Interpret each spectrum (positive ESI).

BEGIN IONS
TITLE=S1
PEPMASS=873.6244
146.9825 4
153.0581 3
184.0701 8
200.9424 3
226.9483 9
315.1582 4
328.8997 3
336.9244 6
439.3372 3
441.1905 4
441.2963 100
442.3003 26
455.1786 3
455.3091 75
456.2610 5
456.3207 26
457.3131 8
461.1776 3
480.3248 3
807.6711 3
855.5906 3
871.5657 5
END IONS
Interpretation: Tentative composition C47H92KN2NaO6P+. This ion alone may not settle the call. It comes off at 8.6 min.

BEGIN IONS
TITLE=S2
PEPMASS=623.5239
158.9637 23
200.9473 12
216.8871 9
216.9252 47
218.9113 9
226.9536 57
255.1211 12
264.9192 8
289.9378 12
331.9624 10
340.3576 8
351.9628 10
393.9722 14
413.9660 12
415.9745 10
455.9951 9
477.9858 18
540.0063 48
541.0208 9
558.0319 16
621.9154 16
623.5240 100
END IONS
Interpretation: Tentative composition C38H71O6+. A better scan would help confirm this. It comes off at 10.1 min.

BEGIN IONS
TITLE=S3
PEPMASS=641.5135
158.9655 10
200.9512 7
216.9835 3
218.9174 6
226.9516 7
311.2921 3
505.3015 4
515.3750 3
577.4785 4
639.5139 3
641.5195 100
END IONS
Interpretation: Reads as inorganic or metal-containing ion. A better scan would help confirm this. It comes off at 10.2 min.

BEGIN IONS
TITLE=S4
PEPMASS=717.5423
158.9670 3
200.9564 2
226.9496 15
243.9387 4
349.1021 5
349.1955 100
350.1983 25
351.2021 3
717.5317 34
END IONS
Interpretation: Tentative composition C45H74NaO5+. It comes off at 12.0 min.

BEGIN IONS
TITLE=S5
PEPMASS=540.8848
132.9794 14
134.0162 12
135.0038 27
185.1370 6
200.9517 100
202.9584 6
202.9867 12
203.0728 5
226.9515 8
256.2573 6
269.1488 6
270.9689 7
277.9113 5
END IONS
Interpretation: Reads as inorganic or metal-containing ion. It comes off at 12.1 min.

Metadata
Source given for the study: animalia
Acquired on: maXis
Preparation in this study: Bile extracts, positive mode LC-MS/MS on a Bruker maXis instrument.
Method: positive mode LC-MS/MS, maXis
Material: intestine
Project: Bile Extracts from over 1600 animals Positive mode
Keywords: Bile Acids, Animals, Bile Salts
